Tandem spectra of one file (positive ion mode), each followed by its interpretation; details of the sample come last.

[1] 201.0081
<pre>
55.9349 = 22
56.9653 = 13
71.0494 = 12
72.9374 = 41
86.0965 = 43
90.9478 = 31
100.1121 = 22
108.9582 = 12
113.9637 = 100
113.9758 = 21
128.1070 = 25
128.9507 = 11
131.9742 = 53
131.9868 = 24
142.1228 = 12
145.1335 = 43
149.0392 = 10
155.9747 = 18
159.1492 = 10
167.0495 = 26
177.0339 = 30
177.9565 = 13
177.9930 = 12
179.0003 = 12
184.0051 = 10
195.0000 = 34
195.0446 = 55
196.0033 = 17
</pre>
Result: Reads as iron adduct ion (FeC7H10N2Na+). Confidence 0.96. It comes off at 64 s.

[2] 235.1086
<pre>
70.0655 = 11 [C4H8N+]
81.0338 = 4
84.0808 = 21 [C5H10N+]
86.0966 = 17
87.0443 = 5 [C4H7O2+]
100.0244 = 16
107.0490 = 19 [C7H7O+]
113.9639 = 23
122.0195 = 9
128.0707 = 10 [C6H10NO2+]
131.9742 = 9
144.0810 = 18 [C10H10N+ (loss of C2H5NO3)]
146.0600 = 100 [C9H8NO+ (loss of C3H7NO2)]
147.0436 = 4 [C9H7O2+ (loss of C3H8N2O)]
162.0544 = 3
163.0283 = 5
178.0093 = 10
179.1073 = 4 [C11H15O2+ (loss of CN2O)]
189.1025 = 96 [C11H13N2O+ (loss of CH2O2)]
190.0043 = 5
190.1064 = 7
194.9992 = 4
203.0826 = 4 [C11H11N2O2+ (loss of CH4O)]
207.0545 = 9
212.0208 = 3
213.0203 = 11
217.0888 = 39
235.1078 = 48 [C12H15N2O3+ (precursor)]
</pre>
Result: C12H15N2O3+; most likely C12H14N2O3 as [M+H]+. No structure assigned. A better scan would help confirm this. Confidence 0.70. It comes off at 66 s.
Possible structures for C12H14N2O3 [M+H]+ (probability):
- 10% 2-amino-4-(5-hydroxy-1H-indol-3-yl)butanoic acid, NC(CCc1c[nH]c2ccc(O)cc12)C(=O)O
- 90% none of these

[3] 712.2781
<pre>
126.0548 = 14 [C6H8NO2+]
138.0550 = 100 [C7H8NO2+]
168.0655 = 39 [C8H10NO3+]
186.0763 = 6 [C8H12NO4+]
204.0873 = 10 [C8H14NO5+]
419.1667 = 11 [C17H27N2O10+]
</pre>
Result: C28H46N3O18+; most likely C28H45N3O18 as [M+H]+. No structure assigned. Confidence 0.74. It comes off at 67 s.

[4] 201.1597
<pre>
55.9349 = 13
71.9299 = 6
72.9373 = 22
86.0965 = 78 [C5H12N+]
90.9477 = 24
100.1120 = 12 [C6H14N+]
108.9583 = 7
113.9638 = 65
113.9757 = 12
125.0714 = 6
128.1069 = 60 [C7H14NO+ (loss of C3H7NO)]
131.9748 = 37
131.9872 = 17
142.1227 = 26 [C8H16NO+ (loss of C2H5NO)]
144.0812 = 5
145.1335 = 100 [C7H17N2O+ (loss of C3H4O)]
155.9746 = 7
159.1493 = 31 [C8H19N2O+ (loss of C2H2O)]
160.9901 = 5
170.1543 = 5
177.9564 = 7
177.9932 = 8
179.0001 = 19
184.0059 = 18
195.0441 = 9
196.0024 = 8
196.0485 = 6
201.1597 = 31 [C10H21N2O2+ (precursor)]
</pre>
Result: Tentatively CCC(=O)NCCCCCNC(C)=O or a related isomer (C10H20N2O2, [M+H]+). The candidate was generated in silico. Likely class: Carboxylic acids and derivatives. Confidence 0.61. It comes off at 67 s.
Possible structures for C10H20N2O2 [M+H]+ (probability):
- 61% CCC(=O)NCCCCCNC(C)=O (in silico)
- 39% none of these

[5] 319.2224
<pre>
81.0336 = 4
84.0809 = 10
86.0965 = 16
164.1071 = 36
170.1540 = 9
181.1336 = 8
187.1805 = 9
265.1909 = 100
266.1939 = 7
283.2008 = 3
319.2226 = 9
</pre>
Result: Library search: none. Ranked ion formulas (unconfirmed): C15H31N2O5+, score 0.68. Top candidate: [M+H]+ of C15H30N2O5. Under C15H31N2O5+: fragment formulas: 265.1909 C15H25N2O2+, 187.1805 C10H23N2O+, 170.1540 C10H20NO+, 164.1071 C10H14NO+, 86.0965 C5H12N+, 84.0809 C5H10N+. Mass differences fit 3 H2O to 265.1909. It comes off at 68 s.

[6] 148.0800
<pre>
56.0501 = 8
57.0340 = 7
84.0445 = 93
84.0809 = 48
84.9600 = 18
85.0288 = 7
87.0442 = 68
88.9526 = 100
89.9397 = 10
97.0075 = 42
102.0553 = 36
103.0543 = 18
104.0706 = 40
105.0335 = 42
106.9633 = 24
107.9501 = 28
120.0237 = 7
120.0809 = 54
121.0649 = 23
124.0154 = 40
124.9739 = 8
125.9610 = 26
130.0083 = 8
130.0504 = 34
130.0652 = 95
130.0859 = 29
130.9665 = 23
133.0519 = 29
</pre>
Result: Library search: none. Formula: undetermined. Small ions: 84.0809 C5H10N+, 57.0340 C3H5O+, 56.0501 C3H6N+. It comes off at 69 s.

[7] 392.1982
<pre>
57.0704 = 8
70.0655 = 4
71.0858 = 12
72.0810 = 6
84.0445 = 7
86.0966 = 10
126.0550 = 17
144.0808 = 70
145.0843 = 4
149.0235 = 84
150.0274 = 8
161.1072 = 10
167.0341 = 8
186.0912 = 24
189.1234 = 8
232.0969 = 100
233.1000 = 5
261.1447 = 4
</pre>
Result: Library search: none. Formula: undetermined. Small ions: 161.1072 C10H13N2+, 144.0808 C10H10N+, 86.0966 C5H12N+, 84.0445 C4H6NO+, 72.0810 C4H10N+, 71.0858 C5H11+, 57.0704 C4H9+. It comes off at 69 s.

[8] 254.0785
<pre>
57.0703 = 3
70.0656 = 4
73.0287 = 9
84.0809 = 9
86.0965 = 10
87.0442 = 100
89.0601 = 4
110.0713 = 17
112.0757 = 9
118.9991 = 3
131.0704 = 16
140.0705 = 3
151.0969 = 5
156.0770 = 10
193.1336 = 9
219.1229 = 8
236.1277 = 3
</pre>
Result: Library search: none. Ranked ion formulas (unconfirmed): C8H17NO6P+, score 0.15. Small ions: 87.0442 C4H7O2+, 86.0965 C5H12N+, 84.0809 C5H10N+, 73.0287 C3H5O2+. It comes off at 69 s.

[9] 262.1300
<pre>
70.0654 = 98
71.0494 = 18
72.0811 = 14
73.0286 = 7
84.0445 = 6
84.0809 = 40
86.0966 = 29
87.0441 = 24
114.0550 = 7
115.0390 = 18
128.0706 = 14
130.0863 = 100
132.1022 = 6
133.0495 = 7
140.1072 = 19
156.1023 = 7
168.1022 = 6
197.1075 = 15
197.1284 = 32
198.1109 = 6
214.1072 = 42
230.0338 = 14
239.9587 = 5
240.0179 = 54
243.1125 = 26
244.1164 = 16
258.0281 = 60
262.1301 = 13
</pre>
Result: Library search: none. Formula: undetermined. Small ions: 156.1023 C8H14NO2+, 140.1072 C8H14NO+, 132.1022 C6H14NO2+, 115.0390 C5H7O3+, 114.0550 C5H8NO2+, 87.0441 C4H7O2+, 86.0966 C5H12N+, 84.0809 C5H10N+, 84.0445 C4H6NO+, 73.0286 C3H5O2+, 72.0811 C4H10N+, 71.0494 C4H7O+, 70.0654 C4H8N+. It comes off at 69 s.

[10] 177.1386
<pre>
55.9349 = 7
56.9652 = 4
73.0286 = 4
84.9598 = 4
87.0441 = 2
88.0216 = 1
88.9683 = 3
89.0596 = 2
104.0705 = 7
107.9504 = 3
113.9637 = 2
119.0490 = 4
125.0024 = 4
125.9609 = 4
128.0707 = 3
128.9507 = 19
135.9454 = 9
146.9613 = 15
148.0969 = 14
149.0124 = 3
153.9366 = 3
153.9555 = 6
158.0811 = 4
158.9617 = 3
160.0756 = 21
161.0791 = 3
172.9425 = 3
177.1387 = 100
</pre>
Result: Tentative composition C11H17N2+. The call may need more than this one scan. It comes off at 71 s.

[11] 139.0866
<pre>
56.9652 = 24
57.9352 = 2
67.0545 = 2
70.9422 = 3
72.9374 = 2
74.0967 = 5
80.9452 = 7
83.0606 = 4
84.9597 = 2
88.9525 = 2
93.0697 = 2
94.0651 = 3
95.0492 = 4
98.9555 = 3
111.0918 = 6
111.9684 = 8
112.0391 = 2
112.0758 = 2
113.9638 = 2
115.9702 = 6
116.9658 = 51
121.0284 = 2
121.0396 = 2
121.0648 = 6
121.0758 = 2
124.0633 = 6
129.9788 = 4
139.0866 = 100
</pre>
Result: C7H11N2O+; most likely C7H10N2O as [M+H]+. No structure assigned. It comes off at 72 s.

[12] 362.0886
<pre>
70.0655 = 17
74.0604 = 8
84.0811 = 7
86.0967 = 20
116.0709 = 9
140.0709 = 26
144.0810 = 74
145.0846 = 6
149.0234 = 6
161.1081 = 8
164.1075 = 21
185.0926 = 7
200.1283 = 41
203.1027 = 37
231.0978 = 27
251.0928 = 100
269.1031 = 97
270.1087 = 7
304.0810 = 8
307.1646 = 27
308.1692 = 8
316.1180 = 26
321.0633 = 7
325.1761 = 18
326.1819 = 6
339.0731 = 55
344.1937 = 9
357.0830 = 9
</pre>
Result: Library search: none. Formula: undetermined. Small ions: 164.1075 C10H14NO+, 144.0810 C10H10N+, 140.0709 C7H10NO2+, 116.0709 C5H10NO2+, 86.0967 C5H12N+, 84.0811 C5H10N+, 74.0604 C3H8NO+, 70.0655 C4H8N+. It comes off at 73 s.

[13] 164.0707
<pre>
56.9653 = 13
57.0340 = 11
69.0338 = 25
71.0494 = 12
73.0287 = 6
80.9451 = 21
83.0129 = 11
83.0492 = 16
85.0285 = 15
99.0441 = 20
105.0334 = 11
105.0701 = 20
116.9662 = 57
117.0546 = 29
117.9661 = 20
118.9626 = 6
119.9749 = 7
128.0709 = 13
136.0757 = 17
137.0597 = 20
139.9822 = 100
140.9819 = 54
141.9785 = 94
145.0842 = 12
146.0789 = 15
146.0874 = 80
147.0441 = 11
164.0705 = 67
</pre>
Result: Tentative composition C9H10NO2+. Much of the strong signal is not assigned to this ion. It comes off at 74 s.

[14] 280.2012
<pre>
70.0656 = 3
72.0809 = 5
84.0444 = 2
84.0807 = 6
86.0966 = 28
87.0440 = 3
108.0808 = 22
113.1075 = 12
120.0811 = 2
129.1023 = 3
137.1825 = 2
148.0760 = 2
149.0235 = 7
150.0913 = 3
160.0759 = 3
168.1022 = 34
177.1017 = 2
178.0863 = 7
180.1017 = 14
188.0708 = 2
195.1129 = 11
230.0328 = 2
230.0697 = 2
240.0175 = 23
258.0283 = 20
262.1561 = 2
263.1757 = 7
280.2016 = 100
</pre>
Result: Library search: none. Formula: undetermined. Mass differences fit NH3 to 263.1757. Small ions: 120.0811 C8H10N+, 113.1075 C6H13N2+, 108.0808 C7H10N+, 87.0440 C4H7O2+, 86.0966 C5H12N+, 84.0807 C5H10N+, 72.0809 C4H10N+, 70.0656 C4H8N+. It comes off at 77 s.

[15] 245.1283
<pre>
70.0655 = 4 [C4H8N+]
72.0810 = 4 [C4H10N+]
81.0701 = 8 [C6H9+]
84.0809 = 33 [C5H10N+]
84.9597 = 4
86.0965 = 20 [C5H12N+]
98.0962 = 6 [C6H12N+]
102.0549 = 11 [C4H8NO2+]
113.9636 = 10
118.0650 = 3 [C8H8N+]
129.1022 = 33 [C6H13N2O+]
130.0863 = 18 [C6H12NO2+]
131.9744 = 5
144.1021 = 5
145.1336 = 4
147.1129 = 14
161.0484 = 2
171.0915 = 4 [C11H11N2+ (loss of C3H6O2)]
182.1543 = 3
184.1117 = 6 [C13H14N+ (loss of CH3NO2)]
199.1803 = 5
200.1313 = 4
201.1389 = 45 [C13H17N2+ (loss of CO2)]
201.1598 = 6
202.0458 = 3
217.0972 = 6 [C12H13N2O2+ (loss of C2H4)]
227.1754 = 4
245.1286 = 100 [C14H17N2O2+ (precursor)]
</pre>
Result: Tentative composition C14H17N2O2+. Confidence 0.79. It comes off at 78 s.

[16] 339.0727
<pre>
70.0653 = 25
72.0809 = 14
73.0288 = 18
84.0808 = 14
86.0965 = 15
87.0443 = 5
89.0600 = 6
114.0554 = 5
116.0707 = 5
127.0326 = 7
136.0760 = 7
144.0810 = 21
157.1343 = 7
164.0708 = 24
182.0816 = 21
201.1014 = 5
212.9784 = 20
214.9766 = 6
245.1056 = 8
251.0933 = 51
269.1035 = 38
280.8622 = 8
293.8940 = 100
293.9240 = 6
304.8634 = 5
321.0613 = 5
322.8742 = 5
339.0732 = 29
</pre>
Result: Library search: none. Formula: undetermined. Small ions: 144.0810 C10H10N+, 136.0760 C8H10NO+, 114.0554 C5H8NO2+, 89.0600 C4H9O2+, 87.0443 C4H7O2+, 86.0965 C5H12N+, 84.0808 C5H10N+, 73.0288 C3H5O2+, 72.0809 C4H10N+, 70.0653 C4H8N+. It comes off at 78 s.

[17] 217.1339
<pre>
70.0654 = 100 [C4H8N+]
72.0810 = 7 [C4H10N+]
84.0809 = 35 [C5H10N+]
86.0964 = 8 [C5H12N+]
102.0551 = 4
112.0757 = 4
129.1027 = 4
140.0707 = 6
141.0480 = 6
144.0806 = 20 [C10H10N+ (loss of C3H7NO)]
160.0756 = 19 [C10H10NO+ (loss of C3H7N)]
172.0972 = 7
194.9433 = 7
199.0867 = 25
200.0902 = 3
217.1342 = 45 [C13H17N2O+ (precursor)]
</pre>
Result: C13H17N2O+; most likely C13H16N2O as [M+H]+. No structure assigned. Confidence 0.77. It comes off at 84 s.

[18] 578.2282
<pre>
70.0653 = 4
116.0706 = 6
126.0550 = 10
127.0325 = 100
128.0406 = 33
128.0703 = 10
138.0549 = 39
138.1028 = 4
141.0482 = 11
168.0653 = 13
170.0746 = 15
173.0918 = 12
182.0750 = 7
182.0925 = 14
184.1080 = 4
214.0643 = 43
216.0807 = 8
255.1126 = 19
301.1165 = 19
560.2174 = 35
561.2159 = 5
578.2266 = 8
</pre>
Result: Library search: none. Formula: undetermined. Mass differences fit H2O to 560.2174. Small ions: 173.0918 C7H13N2O3+, 116.0706 C5H10NO2+. It comes off at 85 s.

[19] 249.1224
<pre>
70.0653 = 2
72.0809 = 7 [C4H10N+]
73.0288 = 2 [C3H5O2+]
82.0653 = 4 [C5H8N+]
84.0808 = 5 [C5H10N+]
86.0966 = 11 [C5H12N+]
110.0713 = 2
114.0547 = 2 [C5H8NO2+]
128.0706 = 49 [C6H10NO2+]
129.0737 = 5
146.0597 = 2 [C9H8NO+]
159.0445 = 2
159.0914 = 9 [C10H11N2+ (loss of CH7NaO3)]
171.0917 = 16 [C11H11N2+ (loss of H7NaO3)]
185.1074 = 20
187.0862 = 2
188.0705 = 5
201.1019 = 5
213.1022 = 28
214.1046 = 2
226.9238 = 1
231.1127 = 28
232.1162 = 2
249.1223 = 100 [C11H18N2NaO3+ (precursor)]
</pre>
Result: C11H18N2NaO3+; most likely C11H18N2O3 as [M+Na]+. No structure assigned. This ion alone may not settle the call. Confidence 0.82. It comes off at 85 s.

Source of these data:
Source given for the study: environmental samples
Instrument: Q Exactive
Preparation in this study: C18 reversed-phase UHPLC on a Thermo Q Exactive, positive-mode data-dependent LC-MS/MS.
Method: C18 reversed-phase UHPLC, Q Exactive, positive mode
Project: EMP 500 Metabolomics
Tags: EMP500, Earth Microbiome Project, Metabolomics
